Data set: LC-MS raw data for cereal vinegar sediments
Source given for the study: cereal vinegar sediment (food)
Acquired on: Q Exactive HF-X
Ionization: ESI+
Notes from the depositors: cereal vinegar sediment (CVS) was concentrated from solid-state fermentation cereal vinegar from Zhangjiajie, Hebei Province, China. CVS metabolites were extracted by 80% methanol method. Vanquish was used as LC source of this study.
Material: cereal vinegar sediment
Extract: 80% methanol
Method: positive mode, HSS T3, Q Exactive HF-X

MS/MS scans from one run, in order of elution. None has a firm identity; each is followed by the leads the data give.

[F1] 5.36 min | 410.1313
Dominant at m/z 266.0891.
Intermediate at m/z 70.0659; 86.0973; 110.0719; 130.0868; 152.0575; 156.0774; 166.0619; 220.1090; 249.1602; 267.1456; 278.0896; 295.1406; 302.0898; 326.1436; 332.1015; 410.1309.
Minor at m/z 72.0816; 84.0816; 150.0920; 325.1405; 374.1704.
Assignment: Mass differences fit C5H8O4 to 278.0896. Fragments with one fitting formula: 156.0774 C6H10N3O2+, 150.0920 C9H12NO+, 130.0868 C6H12NO2+, 110.0719 C5H8N3+, 86.0973 C5H12N+, 84.0816 C5H10N+, 72.0816 C4H10N+, 70.0659 C4H8N+. Often a marker: 110.0719 (histidine immonium), 86.0973 (leucine or isoleucine immonium), 70.0659 (proline immonium); isomers are possible. Tentative formulas, best first: C17H24N5O3S2+, score 0.11.

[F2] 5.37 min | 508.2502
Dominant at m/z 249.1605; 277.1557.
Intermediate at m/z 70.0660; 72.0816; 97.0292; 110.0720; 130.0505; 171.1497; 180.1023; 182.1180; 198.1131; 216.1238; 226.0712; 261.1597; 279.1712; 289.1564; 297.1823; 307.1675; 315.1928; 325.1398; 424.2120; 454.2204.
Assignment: Mass differences fit 3 H2O to 454.2204. Fragments with one fitting formula: 171.1497 C9H19N2O+, 130.0505 C5H8NO3+, 110.0720 C5H8N3+, 97.0292 C5H5O2+, 72.0816 C4H10N+, 70.0660 C4H8N+. Often a marker: 110.0720 (histidine immonium), 70.0660 (proline immonium); isomers are possible.

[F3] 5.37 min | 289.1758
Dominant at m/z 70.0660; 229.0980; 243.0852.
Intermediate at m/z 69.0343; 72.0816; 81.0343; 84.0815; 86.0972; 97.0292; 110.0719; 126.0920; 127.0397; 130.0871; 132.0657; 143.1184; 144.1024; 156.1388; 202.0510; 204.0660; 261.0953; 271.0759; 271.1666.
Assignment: C13H25N2O5+; most likely C13H24N2O5 as [M+H]+. No structure assigned.
Peak assignments: 271.1666 C13H23N2O4+ (loss of H2O); 156.1388 C9H18NO+; 144.1024 C7H14NO2+; 143.1184 C7H15N2O+; 132.0657 C5H10NO3+; 130.0871 C6H12NO2+; 127.0397 C6H7O3+; 126.0920 C7H12NO+; 97.0292 C5H5O2+; 86.0972 C5H12N+; 84.0815 C5H10N+; 81.0343 C5H5O+; 72.0816 C4H10N+; 70.0660 C4H8N+; 69.0343 C4H5O+

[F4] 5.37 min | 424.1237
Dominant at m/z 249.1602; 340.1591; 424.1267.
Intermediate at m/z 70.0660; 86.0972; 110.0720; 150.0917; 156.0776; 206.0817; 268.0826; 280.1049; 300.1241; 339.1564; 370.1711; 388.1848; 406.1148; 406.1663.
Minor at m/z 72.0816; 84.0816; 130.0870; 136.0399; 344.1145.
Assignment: Mass differences fit H2O to 406.1148. Fragments with one fitting formula: 156.0776 C6H10N3O2+, 150.0917 C9H12NO+, 130.0870 C6H12NO2+, 110.0720 C5H8N3+, 86.0972 C5H12N+, 84.0816 C5H10N+, 72.0816 C4H10N+, 70.0660 C4H8N+. Often a marker: 110.0720 (histidine immonium), 86.0972 (leucine or isoleucine immonium), 70.0660 (proline immonium); isomers are possible.

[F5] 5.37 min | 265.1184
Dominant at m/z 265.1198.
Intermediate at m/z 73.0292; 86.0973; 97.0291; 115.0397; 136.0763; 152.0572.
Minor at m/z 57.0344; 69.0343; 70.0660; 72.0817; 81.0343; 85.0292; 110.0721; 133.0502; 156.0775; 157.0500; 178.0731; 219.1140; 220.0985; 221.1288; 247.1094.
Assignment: Ion formula C13H17N2O4+; adduct and structure open.
Peak assignments: 265.1198 C13H17N2O4+ (precursor); 247.1094 C13H15N2O3+ (loss of H2O); 221.1288 C12H17N2O2+ (loss of CO2); 220.0985 C12H14NO3+ (loss of CH3NO); 219.1140 C12H15N2O2+ (loss of CH2O2); 157.0500 C7H9O4+; 136.0763 C8H10NO+; 133.0502 C5H9O4+; 115.0397 C5H7O3+; 97.0291 C5H5O2+; 86.0973 C5H12N+; 85.0292 C4H5O2+; 81.0343 C5H5O+; 73.0292 C3H5O2+; 72.0817 C4H10N+; 70.0660 C4H8N+; 69.0343 C4H5O+; 57.0344 C3H5O+

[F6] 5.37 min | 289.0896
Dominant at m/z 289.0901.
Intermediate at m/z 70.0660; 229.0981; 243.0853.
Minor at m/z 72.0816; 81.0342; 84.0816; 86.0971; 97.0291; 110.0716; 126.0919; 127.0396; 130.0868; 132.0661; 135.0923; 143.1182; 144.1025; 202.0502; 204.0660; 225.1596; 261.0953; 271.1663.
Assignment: Ion formula probably C15H14NO5+. What was isolated is the M+1 isotope of that ion.

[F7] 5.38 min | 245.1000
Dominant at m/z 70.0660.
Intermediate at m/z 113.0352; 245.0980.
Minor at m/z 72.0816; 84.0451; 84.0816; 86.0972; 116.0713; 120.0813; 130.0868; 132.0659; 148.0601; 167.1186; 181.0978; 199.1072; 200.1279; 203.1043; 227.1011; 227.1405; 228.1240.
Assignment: Fragments with one fitting formula: 120.0813 C8H10N+, 113.0352 C4H5N2O2+, 86.0972 C5H12N+, 70.0660 C4H8N+. Often a marker: 70.0660 (proline immonium); isomers are possible.

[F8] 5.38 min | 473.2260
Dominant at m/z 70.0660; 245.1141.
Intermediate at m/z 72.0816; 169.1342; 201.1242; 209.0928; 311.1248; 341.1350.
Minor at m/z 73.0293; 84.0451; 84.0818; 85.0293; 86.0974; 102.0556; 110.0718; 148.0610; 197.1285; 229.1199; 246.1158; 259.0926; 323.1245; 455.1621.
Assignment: Ion formula probably C20H33N4O9+. The call may need more than this one scan.
Peak assignments: 341.1350 C15H21N2O7+; 323.1245 C15H19N2O6+; 311.1248 C14H19N2O6+; 245.1141 C10H17N2O5+; 229.1199 C10H17N2O4+; 209.0928 C10H13N2O3+; 201.1242 C9H17N2O3+; 197.1285 C10H17N2O2+; 169.1342 C9H17N2O+; 148.0610 C5H10NO4+; 110.0718 C5H8N3+; 102.0556 C4H8NO2+; 84.0451 C4H6NO+; 72.0816 C4H10N+; 70.0660 C4H8N+

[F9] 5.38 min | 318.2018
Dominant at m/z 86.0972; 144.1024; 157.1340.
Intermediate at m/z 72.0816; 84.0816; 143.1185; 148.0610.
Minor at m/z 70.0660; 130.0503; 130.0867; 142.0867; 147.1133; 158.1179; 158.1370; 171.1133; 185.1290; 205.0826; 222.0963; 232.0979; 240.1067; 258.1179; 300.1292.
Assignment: C14H28N3O5+; most likely C14H27N3O5 as [M+H]+. No structure assigned. This scan alone may not settle the call.
Peak assignments: 205.0826 C7H13N2O5+; 185.1290 C9H17N2O2+; 171.1133 C8H15N2O2+; 158.1179 C8H16NO2+; 157.1340 C8H17N2O+; 148.0610 C5H10NO4+; 147.1133 C6H15N2O2+; 144.1024 C7H14NO2+; 143.1185 C7H15N2O+; 142.0867 C7H12NO2+; 130.0867 C6H12NO2+; 130.0503 C5H8NO3+; 86.0972 C5H12N+; 84.0816 C5H10N+; 72.0816 C4H10N+; 70.0660 C4H8N+

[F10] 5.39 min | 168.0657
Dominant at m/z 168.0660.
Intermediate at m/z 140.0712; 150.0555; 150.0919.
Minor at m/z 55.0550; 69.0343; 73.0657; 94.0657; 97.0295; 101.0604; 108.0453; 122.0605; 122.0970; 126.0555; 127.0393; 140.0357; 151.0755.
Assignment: Ion formula C8H10NO3+; adduct and structure open.
Peak assignments: 168.0660 C8H10NO3+ (precursor); 150.0555 C8H8NO2+ (loss of H2O); 140.0712 C7H10NO2+ (loss of CO); 140.0357 C6H6NO3+ (loss of C2H4); 126.0555 C6H8NO2+ (loss of C2H2O); 122.0605 C7H8NO+ (loss of CH2O2); 101.0604 C5H9O2+ (loss of C3HNO); 69.0343 C4H5O+ (loss of C4H5NO2)

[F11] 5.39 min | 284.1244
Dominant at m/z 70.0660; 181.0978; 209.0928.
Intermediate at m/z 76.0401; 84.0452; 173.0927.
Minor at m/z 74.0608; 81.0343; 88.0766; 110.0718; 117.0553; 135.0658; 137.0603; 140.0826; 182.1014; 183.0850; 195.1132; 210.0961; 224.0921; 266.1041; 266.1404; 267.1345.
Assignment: C12H18N3O5+; most likely C12H17N3O5 as [M+H]+. No structure assigned.
Ranked candidates for C12H17N3O5 [M+H]+: O=C(O)CNC(=O)C1CCCN1C(=O)C1CCC(=O)N1 (in silico) (16%); O=C1CCC(C(=O)NCC(=O)N2CCCC2C(=O)O)N1 (6%); other (78%)
Peak assignments: 209.0928 C10H13N2O3+ (loss of C2H5NO2); 181.0978 C9H13N2O2+; 173.0927 C7H13N2O3+; 137.0603 C8H9O2+; 135.0658 C5H11O4+; 117.0553 C5H9O3+; 84.0452 C4H6NO+; 81.0343 C5H5O+; 76.0401 C2H6NO2+; 74.0608 C3H8NO+; 70.0660 C4H8N+

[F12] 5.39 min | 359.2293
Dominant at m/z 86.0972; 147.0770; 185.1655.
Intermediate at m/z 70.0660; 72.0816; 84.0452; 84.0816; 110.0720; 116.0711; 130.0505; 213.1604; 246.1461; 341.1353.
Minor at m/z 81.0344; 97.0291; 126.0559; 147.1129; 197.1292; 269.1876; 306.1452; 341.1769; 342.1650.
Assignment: [M+H]+ of C16H30N4O5; a weak lead is Leu-Val-Gln, CC(C)CC(N)C(=O)NC(C(=O)NC(CCC(N)=O)C(=O)O)C(C)C or something close to it.
Peak assignments: 269.1876 C14H25N2O3+ (loss of C2H6N2O2); 246.1461 C10H20N3O4+; 213.1604 C11H21N2O2+; 197.1292 C10H17N2O2+; 185.1655 C10H21N2O+; 147.1129 C6H15N2O2+; 147.0770 C5H11N2O3+; 130.0505 C5H8NO3+; 126.0559 C6H8NO2+; 116.0711 C5H10NO2+; 110.0720 C5H8N3+; 97.0291 C5H5O2+; 86.0972 C5H12N+; 84.0816 C5H10N+; 84.0452 C4H6NO+; 81.0344 C5H5O+; 72.0816 C4H10N+; 70.0660 C4H8N+

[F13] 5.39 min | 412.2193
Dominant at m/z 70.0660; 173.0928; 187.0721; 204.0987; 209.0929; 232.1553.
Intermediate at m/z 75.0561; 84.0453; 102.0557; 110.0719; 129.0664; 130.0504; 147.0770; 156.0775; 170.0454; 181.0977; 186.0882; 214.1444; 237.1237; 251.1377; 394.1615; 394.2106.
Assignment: Mass differences fit H2O to 394.2106. Fragments with one fitting formula: 173.0928 C7H13N2O3+, 156.0775 C6H10N3O2+, 147.0770 C5H11N2O3+, 130.0504 C5H8NO3+, 129.0664 C5H9N2O2+, 110.0719 C5H8N3+, 102.0557 C4H8NO2+, 84.0453 C4H6NO+, 75.0561 C2H7N2O+, 70.0660 C4H8N+. Often a marker: 110.0719 (histidine immonium), 84.0453 (glutamate or glutamine fragment), 70.0660 (proline immonium); isomers are possible. Tentative formulas, best first: C18H30N5O6+, score 0.48.

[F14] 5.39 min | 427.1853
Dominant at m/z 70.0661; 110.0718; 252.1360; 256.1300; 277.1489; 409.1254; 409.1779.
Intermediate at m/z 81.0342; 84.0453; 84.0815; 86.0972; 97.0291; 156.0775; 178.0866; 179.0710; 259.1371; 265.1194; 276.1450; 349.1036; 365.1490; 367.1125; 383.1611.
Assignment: Mass differences fit H2O to 409.1779. Fragments with one fitting formula: 156.0775 C6H10N3O2+, 110.0718 C5H8N3+, 97.0291 C5H5O2+, 86.0972 C5H12N+, 84.0815 C5H10N+, 84.0453 C4H6NO+, 81.0342 C5H5O+, 70.0661 C4H8N+. Often a marker: 110.0718 (histidine immonium), 86.0972 (leucine or isoleucine immonium), 84.0815 (lysine or pipecolate immonium); isomers are possible.

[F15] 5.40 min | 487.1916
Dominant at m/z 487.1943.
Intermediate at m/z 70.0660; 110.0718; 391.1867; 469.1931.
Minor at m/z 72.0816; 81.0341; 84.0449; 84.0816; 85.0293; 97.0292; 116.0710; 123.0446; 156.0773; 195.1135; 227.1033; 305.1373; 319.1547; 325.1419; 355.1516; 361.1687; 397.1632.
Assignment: Mass differences fit C5H8O4 to 355.1516. Fragments with one fitting formula: 156.0773 C6H10N3O2+, 123.0446 C7H7O2+, 116.0710 C5H10NO2+, 110.0718 C5H8N3+, 97.0292 C5H5O2+, 85.0293 C4H5O2+, 84.0816 C5H10N+, 84.0449 C4H6NO+, 81.0341 C5H5O+, 72.0816 C4H10N+, 70.0660 C4H8N+. Often a marker: 110.0718 (histidine immonium), 84.0816 (lysine or pipecolate immonium), 84.0449 (glutamate or glutamine fragment); isomers are possible.

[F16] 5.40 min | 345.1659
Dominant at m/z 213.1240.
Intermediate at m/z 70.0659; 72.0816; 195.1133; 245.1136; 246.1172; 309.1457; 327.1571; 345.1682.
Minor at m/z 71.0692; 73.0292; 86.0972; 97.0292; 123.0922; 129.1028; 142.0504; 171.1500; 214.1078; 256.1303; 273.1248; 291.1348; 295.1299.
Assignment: Mass differences fit H2O to 327.1571, 2 H2O to 309.1457, C5H8O4 to 213.1240. Fragments with one fitting formula: 171.1500 C9H19N2O+, 86.0972 C5H12N+, 73.0292 C3H5O2+, 72.0816 C4H10N+, 70.0659 C4H8N+. Often a marker: 70.0659 (proline immonium); isomers are possible.

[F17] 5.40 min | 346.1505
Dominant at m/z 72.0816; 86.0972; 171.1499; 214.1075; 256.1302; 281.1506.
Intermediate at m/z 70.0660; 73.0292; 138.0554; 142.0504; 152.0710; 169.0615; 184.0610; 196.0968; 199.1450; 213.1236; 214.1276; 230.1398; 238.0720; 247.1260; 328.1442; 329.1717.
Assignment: Fragments with one fitting formula: 171.1499 C9H19N2O+, 169.0615 C7H9N2O3+, 152.0710 C8H10NO2+, 142.0504 C6H8NO3+, 138.0554 C7H8NO2+, 86.0972 C5H12N+, 73.0292 C3H5O2+, 72.0816 C4H10N+, 70.0660 C4H8N+. Often a marker: 86.0972 (leucine or isoleucine immonium), 70.0660 (proline immonium); isomers are possible. Tentative formulas, best first: C16H20N5O4+, score 0.43.

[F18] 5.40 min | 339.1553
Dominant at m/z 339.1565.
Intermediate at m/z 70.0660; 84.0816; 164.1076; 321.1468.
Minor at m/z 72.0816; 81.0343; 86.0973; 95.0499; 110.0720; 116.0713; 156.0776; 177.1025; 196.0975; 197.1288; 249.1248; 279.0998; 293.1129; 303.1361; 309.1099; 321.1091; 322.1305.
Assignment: Ion formula probably C16H23N2O6+. This scan alone may not settle the call.
Peak assignments: 339.1565 C16H23N2O6+ (precursor); 322.1305 C16H20NO6+ (loss of NH3); 321.1468 C16H21N2O5+ (loss of H2O); 309.1099 C14H17N2O6+ (loss of C2H6); 303.1361 C16H19N2O4+ (loss of 2 H2O); 279.0998 C13H15N2O5+ (loss of C3H8O); 249.1248 C13H17N2O3+ (loss of C3H6O3); 197.1288 C10H17N2O2+; 196.0975 C10H14NO3+; 177.1025 C10H13N2O+; 164.1076 C10H14NO+; 116.0713 C5H10NO2+; 95.0499 C6H7O+; 86.0973 C5H12N+; 84.0816 C5H10N+; 81.0343 C5H5O+; 72.0816 C4H10N+; 70.0660 C4H8N+

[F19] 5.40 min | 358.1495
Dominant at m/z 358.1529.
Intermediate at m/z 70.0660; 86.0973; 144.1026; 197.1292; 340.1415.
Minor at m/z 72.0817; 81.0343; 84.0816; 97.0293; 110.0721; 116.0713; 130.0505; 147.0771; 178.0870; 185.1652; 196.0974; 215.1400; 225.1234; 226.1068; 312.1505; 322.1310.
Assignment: Ion formula probably C16H24NO8+. This ion alone may not settle the call.
Peak assignments: 358.1529 C16H24NO8+ (precursor); 340.1415 C16H22NO7+ (loss of H2O); 322.1310 C16H20NO6+ (loss of 2 H2O); 196.0974 C10H14NO3+; 178.0870 C10H12NO2+; 144.1026 C7H14NO2+; 130.0505 C5H8NO3+; 116.0713 C5H10NO2+; 97.0293 C5H5O2+; 86.0973 C5H12N+; 84.0816 C5H10N+; 81.0343 C5H5O+; 72.0817 C4H10N+; 70.0660 C4H8N+

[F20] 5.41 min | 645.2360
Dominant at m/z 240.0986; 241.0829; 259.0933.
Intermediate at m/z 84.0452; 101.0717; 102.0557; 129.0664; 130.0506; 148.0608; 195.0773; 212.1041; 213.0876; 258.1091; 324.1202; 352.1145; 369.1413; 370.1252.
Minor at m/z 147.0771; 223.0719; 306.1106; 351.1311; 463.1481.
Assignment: C25H37N6O14+; most likely C25H36N6O14 as [M+H]+. No structure assigned.
Peak assignments: 324.1202 C14H18N3O6+; 306.1106 C14H16N3O5+; 259.0933 C10H15N2O6+; 258.1091 C10H16N3O5+; 241.0829 C10H13N2O5+; 240.0986 C10H14N3O4+; 223.0719 C10H11N2O4+; 213.0876 C9H13N2O4+; 212.1041 C9H14N3O3+; 195.0773 C9H11N2O3+; 148.0608 C5H10NO4+; 147.0771 C5H11N2O3+; 130.0506 C5H8NO3+; 129.0664 C5H9N2O2+; 102.0557 C4H8NO2+; 101.0717 C4H9N2O+; 84.0452 C4H6NO+

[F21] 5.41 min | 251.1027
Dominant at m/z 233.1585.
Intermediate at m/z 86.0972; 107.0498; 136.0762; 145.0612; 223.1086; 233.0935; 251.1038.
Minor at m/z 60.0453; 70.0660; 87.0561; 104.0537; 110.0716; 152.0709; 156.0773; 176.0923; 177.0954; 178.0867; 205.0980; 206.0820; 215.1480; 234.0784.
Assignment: Ion formula probably C12H15N2O4+.

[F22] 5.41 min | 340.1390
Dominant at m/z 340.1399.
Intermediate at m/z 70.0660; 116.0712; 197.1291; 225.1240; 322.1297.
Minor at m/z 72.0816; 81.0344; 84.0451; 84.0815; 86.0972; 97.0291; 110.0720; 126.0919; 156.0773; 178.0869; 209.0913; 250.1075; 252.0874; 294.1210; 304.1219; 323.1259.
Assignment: Ion formula probably C16H22NO7+.
